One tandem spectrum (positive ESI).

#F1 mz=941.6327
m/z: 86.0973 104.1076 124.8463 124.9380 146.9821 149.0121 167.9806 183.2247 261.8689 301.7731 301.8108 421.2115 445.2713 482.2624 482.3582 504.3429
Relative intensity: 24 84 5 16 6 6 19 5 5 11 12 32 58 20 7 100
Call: Small ions: 104.1076 C5H14NO+, 86.0973 C5H12N+. Possible markers: 104.1076 (choline), 86.0973 (leucine or isoleucine immonium). Retention 1.8 min. Collision energy 40.

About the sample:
Species: Homo sapiens; Rickettsia parkeri
MS platform: Thermo Q Exactive HF hybrid Orbitrap
Time: 4 days
Treatment: Rickettsia parkeri infection
Strain: A549
Material: A549 cells
Title: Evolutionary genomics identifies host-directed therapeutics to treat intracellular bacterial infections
